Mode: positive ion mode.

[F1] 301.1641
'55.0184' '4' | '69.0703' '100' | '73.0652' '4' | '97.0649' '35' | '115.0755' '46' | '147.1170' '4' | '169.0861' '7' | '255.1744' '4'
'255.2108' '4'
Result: Tentative composition C15H25O6+. This spectrum alone may not be enough to confirm it. (p = 0.70). tR 236 s.
Fragment ions: 55.0184: C3H3O+ | 69.0703: C5H9+ | 97.0649: C6H9O+ | 115.0755: C6H11O2+ loss of C9H14O4 | 169.0861: C9H13O3+ loss of C6H12O3

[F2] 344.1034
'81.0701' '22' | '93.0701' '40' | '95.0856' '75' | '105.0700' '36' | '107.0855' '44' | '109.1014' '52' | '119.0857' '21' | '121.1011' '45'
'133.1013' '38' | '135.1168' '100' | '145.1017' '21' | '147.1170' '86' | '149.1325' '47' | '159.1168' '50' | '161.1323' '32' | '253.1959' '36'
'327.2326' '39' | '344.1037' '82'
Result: Fragments with one fitting formula: 159.1168 C12H15+, 147.1170 C11H15+, 145.1017 C11H13+, 135.1168 C10H15+, 133.1013 C10H13+, 121.1011 C9H13+, 119.0857 C9H11+, 109.1014 C8H13+, 107.0855 C8H11+, 105.0700 C8H9+, 95.0856 C7H11+, 93.0701 C7H9+, 81.0701 C6H9+. Ranked ion formulas (unconfirmed): C18H19NO4P+, score 0.14. tR 236 s.

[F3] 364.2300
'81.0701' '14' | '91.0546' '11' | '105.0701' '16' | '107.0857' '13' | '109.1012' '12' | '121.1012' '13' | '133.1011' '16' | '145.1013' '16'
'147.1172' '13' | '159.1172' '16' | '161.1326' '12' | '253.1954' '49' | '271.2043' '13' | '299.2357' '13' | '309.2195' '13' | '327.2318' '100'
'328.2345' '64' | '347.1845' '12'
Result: Fragments with one fitting formula: 161.1326 C12H17+, 159.1172 C12H15+, 147.1172 C11H15+, 145.1013 C11H13+, 133.1011 C10H13+, 121.1012 C9H13+, 109.1012 C8H13+, 107.0857 C8H11+, 105.0701 C8H9+, 91.0546 C7H7+, 81.0701 C6H9+. tR 241 s.

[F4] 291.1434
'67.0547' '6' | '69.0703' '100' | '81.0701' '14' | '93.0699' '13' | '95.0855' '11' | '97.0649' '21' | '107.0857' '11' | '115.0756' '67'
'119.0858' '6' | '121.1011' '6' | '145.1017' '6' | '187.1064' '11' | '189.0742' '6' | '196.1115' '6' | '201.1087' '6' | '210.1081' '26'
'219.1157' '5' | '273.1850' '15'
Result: Tentative composition C13H23O7+. (p = 0.53). tR 241 s.
Fragment ions: 67.0547: C5H7+ | 69.0703: C5H9+ | 81.0701: C6H9+ | 93.0699: C7H9+ loss of C6H14O7 | 95.0855: C7H11+ loss of C6H12O7 | 97.0649: C6H9O+ loss of C7H14O6 | 107.0857: C8H11+ loss of C5H12O7 | 115.0756: C6H11O2+ loss of C7H12O5 | 119.0858: C9H11+ loss of C4H12O7 | 121.1011: C9H13+ loss of C4H10O7 | 145.1017: C11H13+ loss of C2H10O7

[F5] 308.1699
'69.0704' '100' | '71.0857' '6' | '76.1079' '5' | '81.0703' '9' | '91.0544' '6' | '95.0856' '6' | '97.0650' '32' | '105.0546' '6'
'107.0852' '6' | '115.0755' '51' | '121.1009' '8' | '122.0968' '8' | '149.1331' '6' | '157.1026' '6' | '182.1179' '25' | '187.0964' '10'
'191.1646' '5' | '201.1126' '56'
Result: Tentative composition C13H26NO7+. (p = 0.81). tR 242 s.
Fragment ions: 69.0704: C5H9+ | 71.0857: C5H11+ | 81.0703: C6H9+ | 91.0544: C7H7+ | 95.0856: C7H11+ | 97.0650: C6H9O+ | 105.0546: C4H9O3+ | 107.0852: C8H11+ | 115.0755: C6H11O2+ loss of C7H15NO5 | 121.1009: C9H13+ loss of C4H13NO7 | 149.1331: C11H17+ loss of C2H9NO7 | 182.1179: C10H16NO2+ loss of C3H10O5 | 187.0964: C9H15O4+ loss of C4H11NO3 | 191.1646: C10H23O3+ loss of C3H3NO4 | 201.1126: C10H17O4+ loss of C3H9NO3

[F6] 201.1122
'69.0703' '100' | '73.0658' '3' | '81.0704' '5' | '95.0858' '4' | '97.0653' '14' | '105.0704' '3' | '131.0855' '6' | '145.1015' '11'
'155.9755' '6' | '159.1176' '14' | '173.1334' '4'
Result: Tentative composition C10H17O4+. (p = 0.88). tR 243 s.
Fragment ions: 69.0703: C5H9+ loss of C5H8O4 | 81.0704: C6H9+ loss of C4H8O4 | 95.0858: C7H11+ loss of C3H6O4 | 97.0653: C6H9O+ loss of C4H8O3

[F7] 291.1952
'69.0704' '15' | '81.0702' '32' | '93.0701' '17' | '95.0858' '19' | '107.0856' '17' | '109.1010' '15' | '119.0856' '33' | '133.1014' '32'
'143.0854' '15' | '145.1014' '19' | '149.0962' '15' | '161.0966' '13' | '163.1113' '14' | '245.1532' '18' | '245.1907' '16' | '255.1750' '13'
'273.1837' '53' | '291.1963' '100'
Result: Ion formula C18H27O3+; adduct and structure open. (p = 1.00). tR 248 s.
Fragment ions: 69.0704: C5H9+ | 81.0702: C6H9+ | 93.0701: C7H9+ loss of C11H18O3 | 95.0858: C7H11+ loss of C11H16O3 | 107.0856: C8H11+ loss of C10H16O3 | 109.1010: C8H13+ loss of C10H14O3 | 119.0856: C9H11+ loss of C9H16O3 | 133.1014: C10H13+ loss of C8H14O3 | 143.0854: C11H11+ loss of C7H16O3 | 145.1014: C11H13+ loss of C7H14O3 | 149.0962: C10H13O+ loss of C8H14O2 | 161.0966: C11H13O+ loss of C7H14O2 | 163.1113: C11H15O+ loss of C7H12O2 | 245.1532: C16H21O2+ loss of C2H6O | 245.1907: C17H25O+ loss of CH2O2 | 255.1750: C18H23O+ loss of 2 H2O | 291.1963: precursor

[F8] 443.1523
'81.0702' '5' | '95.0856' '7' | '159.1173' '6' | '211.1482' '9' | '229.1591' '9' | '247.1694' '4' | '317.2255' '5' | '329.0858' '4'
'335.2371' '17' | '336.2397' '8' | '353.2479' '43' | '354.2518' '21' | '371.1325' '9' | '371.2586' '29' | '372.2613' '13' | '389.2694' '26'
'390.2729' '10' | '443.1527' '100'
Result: Ion formula C18H28NaO11+; adduct and structure open. This ion alone may not settle the call. Some main peaks are unassigned, so the spectrum may be mixed. tR 255 s.

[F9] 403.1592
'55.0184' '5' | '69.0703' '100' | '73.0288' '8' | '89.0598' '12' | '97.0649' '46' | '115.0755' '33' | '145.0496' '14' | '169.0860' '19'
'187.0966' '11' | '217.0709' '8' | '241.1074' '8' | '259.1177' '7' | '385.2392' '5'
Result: C18H27O10+; most likely C18H26O10 as [M+H]+. No structure assigned. (p = 0.70). tR 258 s.
Fragment ions: 55.0184: C3H3O+ | 69.0703: C5H9+ | 73.0288: C3H5O2+ | 89.0598: C4H9O2+ | 97.0649: C6H9O+ | 115.0755: C6H11O2+ | 145.0496: C6H9O4+ | 169.0860: C9H13O3+ | 187.0966: C9H15O4+ | 217.0709: C9H13O6+ loss of C9H14O4 | 241.1074: C12H17O5+ loss of C6H10O5 | 259.1177: C12H19O6+ loss of C6H8O4

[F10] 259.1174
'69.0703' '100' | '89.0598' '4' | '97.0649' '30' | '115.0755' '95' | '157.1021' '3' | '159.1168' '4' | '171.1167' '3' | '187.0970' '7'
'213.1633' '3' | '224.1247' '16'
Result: Tentative composition C12H19O6+. (p = 0.65). tR 262 s.
Fragment ions: 69.0703: C5H9+ loss of C7H10O6 | 97.0649: C6H9O+ loss of C6H10O5 | 115.0755: C6H11O2+ loss of C6H8O4 | 187.0970: C9H15O4+ loss of C3H4O2

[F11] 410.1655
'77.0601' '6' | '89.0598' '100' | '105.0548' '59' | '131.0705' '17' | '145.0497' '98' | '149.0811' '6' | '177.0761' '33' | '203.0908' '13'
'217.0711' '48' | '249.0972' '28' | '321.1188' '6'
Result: C16H28NO11+; most likely C16H24O11 as [M+NH4]+. No structure assigned. (p = 0.82). tR 267 s.
Fragment ions: 77.0601: C3H9O2+ | 89.0598: C4H9O2+ | 105.0548: C4H9O3+ | 131.0705: C6H11O3+ | 145.0497: C6H9O4+ | 149.0811: C6H13O4+ | 177.0761: C7H13O5+ | 203.0908: C9H15O5+ | 217.0711: C9H13O6+ loss of C7H15NO5 | 249.0972: C10H17O7+ loss of C6H11NO4 | 321.1188: C13H21O9+ loss of C3H7NO2
Ranked candidates for C16H24O11 [M+NH4]+: COC(=O)C(C)OC(=O)C(C)OC(=O)C(C)OC(=O)C(C)OC(=O)C(C)O (in silico), p=0.10 | CC(C=O)OC(=O)C(C)OC(=O)OCCCOC(=O)C(C)OC(=O)C(C)O, p=0.03 | something else, p=0.87

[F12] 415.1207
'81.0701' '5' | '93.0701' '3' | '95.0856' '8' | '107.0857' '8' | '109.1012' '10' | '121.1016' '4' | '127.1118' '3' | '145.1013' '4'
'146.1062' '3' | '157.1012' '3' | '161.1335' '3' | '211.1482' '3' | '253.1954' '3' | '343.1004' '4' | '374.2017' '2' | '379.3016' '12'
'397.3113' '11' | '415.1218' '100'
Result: C16H24NaO11+; most likely C16H24O11 as [M+Na]+. No structure assigned. This ion alone may not settle the call. (p = 0.76). tR 267 s.
Fragment ions: 81.0701: C6H9+ | 93.0701: C7H9+ | 95.0856: C7H11+ | 107.0857: C8H11+ | 109.1012: C8H13+ | 121.1016: C9H13+ | 127.1118: C8H15O+ | 145.1013: C11H13+ | 157.1012: C12H13+ | 161.1335: C12H17+ | 343.1004: C13H20NaO9+ loss of C3H4O2 | 415.1218: precursor

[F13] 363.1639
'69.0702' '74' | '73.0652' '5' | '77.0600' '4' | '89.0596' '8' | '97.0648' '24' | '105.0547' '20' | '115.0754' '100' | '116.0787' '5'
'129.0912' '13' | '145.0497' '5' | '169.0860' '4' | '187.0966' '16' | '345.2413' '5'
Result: C16H27O9+; most likely C16H26O9 as [M+H]+. No structure assigned. (p = 0.86). tR 274 s.
Fragment ions: 69.0702: C5H9+ | 73.0652: C4H9O+ | 89.0596: C4H9O2+ | 97.0648: C6H9O+ | 105.0547: C4H9O3+ | 115.0754: C6H11O2+ | 129.0912: C7H13O2+ | 145.0497: C6H9O4+ | 169.0860: C9H13O3+ loss of C7H14O6 | 187.0966: C9H15O4+ loss of C7H12O5

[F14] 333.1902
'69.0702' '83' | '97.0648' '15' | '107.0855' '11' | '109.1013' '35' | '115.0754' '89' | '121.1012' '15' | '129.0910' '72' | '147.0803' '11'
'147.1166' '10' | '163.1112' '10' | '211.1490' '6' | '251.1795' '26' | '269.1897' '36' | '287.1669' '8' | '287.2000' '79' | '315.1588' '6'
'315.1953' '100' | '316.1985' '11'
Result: Fragments with one fitting formula: 129.0910 C7H13O2+, 121.1012 C9H13+, 115.0754 C6H11O2+, 109.1013 C8H13+, 107.0855 C8H11+, 97.0648 C6H9O+, 69.0702 C5H9+. tR 279 s.

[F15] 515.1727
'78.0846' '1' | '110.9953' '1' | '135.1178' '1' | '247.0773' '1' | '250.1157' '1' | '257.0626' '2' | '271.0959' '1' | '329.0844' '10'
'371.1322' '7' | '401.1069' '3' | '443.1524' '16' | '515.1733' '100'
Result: C21H32NaO13+; most likely C21H32O13 as [M+Na]+. No structure assigned. (p = 0.85). tR 280 s.
Fragment ions: 135.1178: C10H15+ | 257.0626: C9H14NaO7+ | 271.0959: C16H15O4+ | 329.0844: C12H18NaO9+ loss of C9H14O4 | 371.1322: C15H24NaO9+ loss of C6H8O4 | 443.1524: C18H28NaO11+ loss of C3H4O2 | 515.1733: precursor

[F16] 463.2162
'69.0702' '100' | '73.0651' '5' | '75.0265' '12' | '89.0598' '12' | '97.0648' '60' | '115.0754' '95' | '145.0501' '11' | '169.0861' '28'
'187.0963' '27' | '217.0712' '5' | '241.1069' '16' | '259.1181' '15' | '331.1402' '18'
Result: Tentative composition C21H35O11+. (p = 0.59). tR 282 s.
Fragment ions: 69.0702: C5H9+ | 73.0651: C4H9O+ | 89.0598: C4H9O2+ | 97.0648: C6H9O+ | 115.0754: C6H11O2+ | 145.0501: C6H9O4+ | 169.0861: C9H13O3+ | 187.0963: C9H15O4+ | 217.0712: C9H13O6+ | 241.1069: C12H17O5+ | 259.1181: C12H19O6+ | 331.1402: C15H23O8+ loss of C6H12O3

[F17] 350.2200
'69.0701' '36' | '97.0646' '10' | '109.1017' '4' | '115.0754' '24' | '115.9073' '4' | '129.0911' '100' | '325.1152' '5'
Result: Fragments with one fitting formula: 129.0911 C7H13O2+, 115.0754 C6H11O2+, 69.0701 C5H9+. tR 285 s.

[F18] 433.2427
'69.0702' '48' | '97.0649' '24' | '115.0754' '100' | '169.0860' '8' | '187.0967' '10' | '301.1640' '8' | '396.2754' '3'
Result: C21H37O9+; most likely C21H36O9 as [M+H]+. No structure assigned. (p = 0.77). tR 289 s.
Fragment ions: 69.0702: C5H9+ | 97.0649: C6H9O+ | 115.0754: C6H11O2+ | 169.0860: C9H13O3+ | 187.0967: C9H15O4+ | 301.1640: C15H25O6+ loss of C6H12O3

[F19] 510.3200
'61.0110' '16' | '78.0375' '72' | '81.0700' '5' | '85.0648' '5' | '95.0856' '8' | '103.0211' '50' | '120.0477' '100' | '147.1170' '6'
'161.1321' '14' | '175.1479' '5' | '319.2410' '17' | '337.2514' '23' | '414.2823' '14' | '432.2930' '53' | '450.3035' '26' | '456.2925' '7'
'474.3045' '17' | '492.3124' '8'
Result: Fragments with one fitting formula: 161.1321 C12H17+, 147.1170 C11H15+, 95.0856 C7H11+, 85.0648 C5H9O+, 81.0700 C6H9+. tR 292 s.

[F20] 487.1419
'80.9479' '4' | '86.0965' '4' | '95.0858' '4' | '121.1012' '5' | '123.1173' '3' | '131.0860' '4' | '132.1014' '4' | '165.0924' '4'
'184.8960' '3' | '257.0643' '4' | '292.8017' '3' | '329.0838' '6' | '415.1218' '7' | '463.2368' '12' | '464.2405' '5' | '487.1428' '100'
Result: Fragments with one fitting formula: 131.0860 C10H11+, 123.1173 C9H15+, 121.1012 C9H13+, 95.0858 C7H11+, 86.0965 C5H12N+. Possible markers: 86.0965 (leucine or isoleucine immonium). tR 296 s.

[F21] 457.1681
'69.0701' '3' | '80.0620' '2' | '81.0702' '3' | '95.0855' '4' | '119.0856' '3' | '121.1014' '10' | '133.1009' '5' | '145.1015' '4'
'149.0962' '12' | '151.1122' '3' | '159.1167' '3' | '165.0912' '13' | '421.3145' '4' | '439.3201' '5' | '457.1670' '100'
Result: C19H30NaO11+; most likely C19H30O11 as [M+Na]+. No structure assigned. This ion alone may not settle the call. (p = 0.87). tR 296 s.
Fragment ions: 69.0701: C5H9+ | 81.0702: C6H9+ | 95.0855: C7H11+ | 119.0856: C9H11+ | 121.1014: C9H13+ | 133.1009: C10H13+ | 145.1015: C11H13+ | 149.0962: C10H13O+ | 151.1122: C10H15O+ | 159.1167: C12H15+ | 165.0912: C10H13O2+ | 457.1670: precursor

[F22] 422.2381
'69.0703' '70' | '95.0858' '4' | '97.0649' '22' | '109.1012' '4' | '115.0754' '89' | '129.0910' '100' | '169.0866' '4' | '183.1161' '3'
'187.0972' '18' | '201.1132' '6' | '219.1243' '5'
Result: C19H36NO9+; most likely C19H32O9 as [M+NH4]+. No structure assigned. (p = 0.81). tR 302 s.
Fragment ions: 69.0703: C5H9+ | 97.0649: C6H9O+ | 115.0754: C6H11O2+ | 129.0910: C7H13O2+ | 169.0866: C9H13O3+ | 187.0972: C9H15O4+ | 201.1132: C10H17O4+

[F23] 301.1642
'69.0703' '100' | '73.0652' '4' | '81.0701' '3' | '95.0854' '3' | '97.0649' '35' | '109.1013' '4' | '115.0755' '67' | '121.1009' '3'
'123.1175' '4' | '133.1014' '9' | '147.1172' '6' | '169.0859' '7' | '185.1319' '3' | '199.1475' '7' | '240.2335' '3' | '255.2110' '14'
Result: Tentative composition C15H25O6+. This spectrum alone may not be enough to confirm it. (p = 0.72). tR 302 s.
Fragment ions: 69.0703: C5H9+ | 97.0649: C6H9O+ | 109.1013: C8H13+ loss of C7H12O6 | 115.0755: C6H11O2+ loss of C9H14O4 | 133.1014: C10H13+ loss of C5H12O6 | 147.1172: C11H15+ loss of C4H10O6 | 169.0859: C9H13O3+ loss of C6H12O3

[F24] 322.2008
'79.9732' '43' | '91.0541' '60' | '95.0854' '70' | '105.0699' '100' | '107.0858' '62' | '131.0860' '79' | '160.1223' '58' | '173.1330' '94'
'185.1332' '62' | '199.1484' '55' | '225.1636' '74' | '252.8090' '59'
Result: Tentative composition C18H28NO4+. (p = 0.87). tR 304 s.
Fragment ions: 91.0541: C7H7+ | 95.0854: C7H11+ | 105.0699: C8H9+ | 107.0858: C8H11+ | 131.0860: C10H11+ loss of C8H17NO4 | 173.1330: C13H17+ loss of C5H11NO4 | 185.1332: C14H17+ loss of C4H11NO4 | 199.1484: C15H19+ loss of C3H9NO4 | 225.1636: C17H21+ loss of CH7NO4

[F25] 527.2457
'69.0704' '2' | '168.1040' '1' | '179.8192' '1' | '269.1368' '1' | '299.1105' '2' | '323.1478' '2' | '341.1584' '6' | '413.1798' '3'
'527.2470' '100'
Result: Tentative composition C24H40NaO11+. (p = 0.65). tR 306 s.
Fragment ions: 69.0704: C5H9+ | 269.1368: C12H22NaO5+ | 299.1105: C12H20NaO7+ | 527.2470: precursor

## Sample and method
Organism or sample type: Rattus norvegicus
Instrument: Q Exactive
Preparation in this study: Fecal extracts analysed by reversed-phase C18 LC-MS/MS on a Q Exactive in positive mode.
Treatment: control diet
Setting: chronic disruption of rhythms
Material: feces
Study: ONR Primary - Rat - fecal
